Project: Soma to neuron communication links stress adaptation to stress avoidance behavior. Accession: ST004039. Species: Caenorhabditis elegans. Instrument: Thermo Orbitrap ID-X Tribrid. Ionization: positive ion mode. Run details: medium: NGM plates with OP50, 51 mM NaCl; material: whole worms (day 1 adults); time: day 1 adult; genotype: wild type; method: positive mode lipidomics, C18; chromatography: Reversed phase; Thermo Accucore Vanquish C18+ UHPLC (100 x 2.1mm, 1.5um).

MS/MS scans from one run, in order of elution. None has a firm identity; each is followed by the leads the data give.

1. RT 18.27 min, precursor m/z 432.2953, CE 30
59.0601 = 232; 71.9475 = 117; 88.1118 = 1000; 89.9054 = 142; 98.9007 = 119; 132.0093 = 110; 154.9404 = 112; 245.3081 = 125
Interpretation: Best ion formula, uncertain: C22H42NO7+. This scan alone may not settle the call.
Annotated peaks: 88.1118: C5H14N+

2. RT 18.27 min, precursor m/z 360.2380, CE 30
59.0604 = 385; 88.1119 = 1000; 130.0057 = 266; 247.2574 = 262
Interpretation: Best ion formula, uncertain: C18H34NO6+. This scan alone may not settle the call. The spectrum may be mixed.
Annotated peaks: 88.1119: C5H14N+

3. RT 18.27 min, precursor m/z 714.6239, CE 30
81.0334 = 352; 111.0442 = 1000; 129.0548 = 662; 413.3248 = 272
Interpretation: C42H84NO7+; most likely C42H80O7 as [M+NH4]+. No structure assigned.
Annotated peaks: 81.0334: C5H5O+; 111.0442: C6H7O2+; 129.0548: C6H9O3+; 413.3248: C24H45O5+

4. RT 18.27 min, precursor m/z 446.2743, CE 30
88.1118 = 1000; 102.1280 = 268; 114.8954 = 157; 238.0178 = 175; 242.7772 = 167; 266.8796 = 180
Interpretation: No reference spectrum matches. Formula: undetermined. By mass alone: 102.1280 C6H16N+, 88.1118 C5H14N+. The spectrum may be mixed.

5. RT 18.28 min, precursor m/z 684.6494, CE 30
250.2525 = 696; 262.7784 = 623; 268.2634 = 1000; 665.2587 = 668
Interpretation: Likely the lipid Cer 42:0;O4 (C42H85NO5, [M+H]+).
Annotated peaks: 250.2525: C17H32N+; 268.2634: C17H34NO+

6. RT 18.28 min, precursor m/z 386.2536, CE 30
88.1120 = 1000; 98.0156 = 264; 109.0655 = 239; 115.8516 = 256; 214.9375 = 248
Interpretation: Best ion formula, uncertain: C20H36NO6+. This scan alone may not settle the call. The spectrum may be mixed.
Annotated peaks: 88.1120: C5H14N+; 109.0655: C7H9O+

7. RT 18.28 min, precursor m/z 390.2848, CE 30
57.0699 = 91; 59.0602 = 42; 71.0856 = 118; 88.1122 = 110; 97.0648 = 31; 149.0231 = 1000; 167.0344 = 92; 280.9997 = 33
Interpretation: Best ion formula, uncertain: C20H40NO6+. Another ion of the same compound would help confirm this. The spectrum may be mixed.
Annotated peaks: 57.0699: C4H9+; 71.0856: C5H11+; 88.1122: C5H14N+; 149.0231: C8H5O3+; 167.0344: C8H7O4+

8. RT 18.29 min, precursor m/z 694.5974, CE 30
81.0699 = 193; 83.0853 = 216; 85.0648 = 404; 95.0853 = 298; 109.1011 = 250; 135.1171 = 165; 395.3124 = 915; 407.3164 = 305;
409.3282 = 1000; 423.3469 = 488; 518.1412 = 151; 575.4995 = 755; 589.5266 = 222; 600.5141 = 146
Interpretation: Composition C42H80NO6+; not identified further.
